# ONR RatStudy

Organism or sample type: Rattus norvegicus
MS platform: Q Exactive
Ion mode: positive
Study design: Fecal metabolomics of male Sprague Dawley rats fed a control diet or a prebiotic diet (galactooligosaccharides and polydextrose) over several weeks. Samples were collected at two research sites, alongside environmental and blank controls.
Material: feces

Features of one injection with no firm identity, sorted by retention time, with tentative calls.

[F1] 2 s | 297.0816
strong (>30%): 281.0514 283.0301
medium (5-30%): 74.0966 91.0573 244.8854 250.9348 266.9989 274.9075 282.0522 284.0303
Reads as metal adduct ion. This scan alone may not settle the call.

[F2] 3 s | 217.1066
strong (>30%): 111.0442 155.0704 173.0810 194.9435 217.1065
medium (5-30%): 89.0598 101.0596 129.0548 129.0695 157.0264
Composition C10H17O5+; not identified further. This scan alone may not settle the call.

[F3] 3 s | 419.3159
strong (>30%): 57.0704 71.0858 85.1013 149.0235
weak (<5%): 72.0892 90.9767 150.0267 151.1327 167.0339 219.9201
Ion C26H43O4+, likely [M+H]+ of C26H42O4; structure open. Class: Benzene and substituted derivatives.
Chance of each structure for C26H42O4 [M+H]+: Diisononyl phthalate, CC(C)CCCCCCOC(=O)c1ccccc1C(=O)OCCCCCCC(C)C 30%; Bis(3,5,5-trimethylhexyl) phthalate, CC(CCOC(=O)c1ccccc1C(=O)OCCC(C)CC(C)(C)C)CC(C)(C)C 5%; bis(2,4-dimethylheptyl) benzene-1,2-dicarboxylate, CCCC(C)CC(C)COC(=O)c1ccccc1C(=O)OCC(C)CC(C)CCC 3%; something else 62%

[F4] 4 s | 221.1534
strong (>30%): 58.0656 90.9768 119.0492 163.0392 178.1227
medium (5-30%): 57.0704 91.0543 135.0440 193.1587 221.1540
Mass differences fit CO to 193.1587. Ion C14H21O2+, likely [M+H]+ of C14H20O2; structure open. Some main peaks are unassigned, so the spectrum may be mixed.

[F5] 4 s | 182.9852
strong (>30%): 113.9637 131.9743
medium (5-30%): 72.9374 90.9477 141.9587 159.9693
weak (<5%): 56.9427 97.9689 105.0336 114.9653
Reads as inorganic or metal-containing ion.

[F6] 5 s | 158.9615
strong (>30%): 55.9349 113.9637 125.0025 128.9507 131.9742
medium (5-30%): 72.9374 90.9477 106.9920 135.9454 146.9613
Reads as inorganic or metal-containing ion.

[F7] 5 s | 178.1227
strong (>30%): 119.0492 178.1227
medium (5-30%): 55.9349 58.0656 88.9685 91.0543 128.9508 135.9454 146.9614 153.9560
Mass differences fit C3H9N to 119.0492. Tentatively trimethyl(phenacyl)azanium, C[N+](C)(C)CC(=O)c1ccccc1 or a related isomer (C11H16NO, [M]+).

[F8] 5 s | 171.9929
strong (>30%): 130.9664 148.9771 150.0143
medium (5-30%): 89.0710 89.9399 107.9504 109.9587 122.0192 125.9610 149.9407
Reads as inorganic or metal-containing ion.

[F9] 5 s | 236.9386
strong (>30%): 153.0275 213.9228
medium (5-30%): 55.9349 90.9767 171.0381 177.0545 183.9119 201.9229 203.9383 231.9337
Reads as inorganic or metal-containing ion.

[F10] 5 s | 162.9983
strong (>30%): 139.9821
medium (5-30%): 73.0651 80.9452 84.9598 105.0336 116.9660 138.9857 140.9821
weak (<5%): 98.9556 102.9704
Reads as inorganic or metal-containing ion.

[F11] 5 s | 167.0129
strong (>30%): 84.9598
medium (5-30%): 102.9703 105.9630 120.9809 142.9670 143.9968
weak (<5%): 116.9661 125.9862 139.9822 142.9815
Reads as inorganic or metal-containing ion.

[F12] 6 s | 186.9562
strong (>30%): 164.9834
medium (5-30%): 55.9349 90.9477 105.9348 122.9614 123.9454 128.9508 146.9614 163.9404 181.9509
Reads as inorganic or metal-containing ion.

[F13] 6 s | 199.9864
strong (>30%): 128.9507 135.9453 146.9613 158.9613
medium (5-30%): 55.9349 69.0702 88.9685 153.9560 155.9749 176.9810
Reads as inorganic or metal-containing ion.

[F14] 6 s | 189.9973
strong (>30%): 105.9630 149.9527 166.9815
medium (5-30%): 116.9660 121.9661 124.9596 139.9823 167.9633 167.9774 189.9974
Reads as inorganic or metal-containing ion.

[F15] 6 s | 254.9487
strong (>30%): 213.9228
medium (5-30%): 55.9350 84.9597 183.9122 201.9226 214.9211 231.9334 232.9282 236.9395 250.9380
Reads as inorganic or metal-containing ion.

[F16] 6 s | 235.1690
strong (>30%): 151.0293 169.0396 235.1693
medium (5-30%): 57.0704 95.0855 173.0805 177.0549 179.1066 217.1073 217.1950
Mass differences fit C4H8 to 179.1066. Ion C15H23O2+, likely [M+H]+ of C15H22O2; structure open.

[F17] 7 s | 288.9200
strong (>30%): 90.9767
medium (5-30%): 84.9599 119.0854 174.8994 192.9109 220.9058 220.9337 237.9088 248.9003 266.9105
Reads as inorganic or metal-containing ion.

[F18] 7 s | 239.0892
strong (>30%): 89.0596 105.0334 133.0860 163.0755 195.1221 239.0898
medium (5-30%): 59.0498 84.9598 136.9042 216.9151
Tentatively Lactone G (AA-DEG), O=C1CCCCC(=O)OCCOCCO1 (C10H16O5, [M+Na]+). This ion alone may not settle the call.

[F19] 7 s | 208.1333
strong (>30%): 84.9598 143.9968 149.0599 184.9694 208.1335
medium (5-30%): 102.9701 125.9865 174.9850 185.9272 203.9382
Mass differences fit C3H9N to 149.0599. Best ion formula, uncertain: C12H18NO2+. The call may need more than this one scan. Some main peaks are unassigned, so the spectrum may be mixed.

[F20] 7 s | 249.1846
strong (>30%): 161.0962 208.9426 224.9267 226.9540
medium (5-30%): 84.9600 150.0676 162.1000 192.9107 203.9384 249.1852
Ion C16H25O2+, likely [M+H]+ of C16H24O2; structure open. Some main peaks are unassigned, so the spectrum may be mixed.

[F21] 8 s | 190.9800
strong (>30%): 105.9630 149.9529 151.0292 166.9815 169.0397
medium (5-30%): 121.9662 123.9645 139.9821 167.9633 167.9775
Reads as inorganic or metal-containing ion.

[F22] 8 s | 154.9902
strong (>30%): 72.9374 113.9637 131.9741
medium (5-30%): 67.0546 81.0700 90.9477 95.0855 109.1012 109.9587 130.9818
Reads as inorganic or metal-containing ion.

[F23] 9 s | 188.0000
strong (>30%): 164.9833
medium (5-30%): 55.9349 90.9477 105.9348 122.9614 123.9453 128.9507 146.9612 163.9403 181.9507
Reads as inorganic or metal-containing ion.

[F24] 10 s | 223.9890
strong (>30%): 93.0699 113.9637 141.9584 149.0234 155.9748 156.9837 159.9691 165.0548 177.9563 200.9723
Reads as inorganic or metal-containing ion.

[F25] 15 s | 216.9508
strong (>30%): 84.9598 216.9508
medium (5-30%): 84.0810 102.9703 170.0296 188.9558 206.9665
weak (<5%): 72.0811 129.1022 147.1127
Mass differences fit CO to 188.9558.

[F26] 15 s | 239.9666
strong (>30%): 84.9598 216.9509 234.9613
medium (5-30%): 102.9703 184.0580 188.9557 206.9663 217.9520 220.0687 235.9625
Reads as inorganic or metal-containing ion.

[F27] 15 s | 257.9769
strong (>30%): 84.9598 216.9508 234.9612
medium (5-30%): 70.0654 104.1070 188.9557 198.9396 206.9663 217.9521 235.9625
Reads as inorganic or metal-containing ion.

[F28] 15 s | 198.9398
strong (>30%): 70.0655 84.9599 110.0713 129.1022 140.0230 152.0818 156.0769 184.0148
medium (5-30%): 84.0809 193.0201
No annotation.

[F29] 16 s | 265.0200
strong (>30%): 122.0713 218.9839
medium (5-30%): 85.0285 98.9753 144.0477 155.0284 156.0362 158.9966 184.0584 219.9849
Reads as inorganic or metal-containing ion. This scan alone may not settle the call.

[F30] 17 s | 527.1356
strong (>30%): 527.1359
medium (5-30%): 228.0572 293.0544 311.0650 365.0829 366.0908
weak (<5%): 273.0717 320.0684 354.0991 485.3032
Mass differences fit C6H10O5 to 365.0829. Best ion formula, uncertain: C18H32KO15+. This ion alone may not settle the call.

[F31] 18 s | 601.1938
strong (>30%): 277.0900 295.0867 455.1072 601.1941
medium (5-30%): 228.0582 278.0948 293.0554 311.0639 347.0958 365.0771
Mass differences fit C12H20O10 to 277.0900. Ion C21H38NaO18+, likely [M+Na]+ of C21H38O18; structure open.

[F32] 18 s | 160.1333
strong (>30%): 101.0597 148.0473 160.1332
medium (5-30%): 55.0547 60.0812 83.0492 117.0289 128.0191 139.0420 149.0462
Mass differences fit C3H9N to 101.0597. Best ion formula, uncertain: C8H18NO2+. This scan alone may not settle the call.

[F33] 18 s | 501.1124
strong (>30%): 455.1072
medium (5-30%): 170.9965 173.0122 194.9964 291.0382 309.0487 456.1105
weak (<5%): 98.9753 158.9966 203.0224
Reads as metal adduct ion.

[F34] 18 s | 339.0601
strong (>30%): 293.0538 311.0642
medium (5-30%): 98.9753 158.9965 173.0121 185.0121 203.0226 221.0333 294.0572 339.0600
Reads as metal adduct ion.
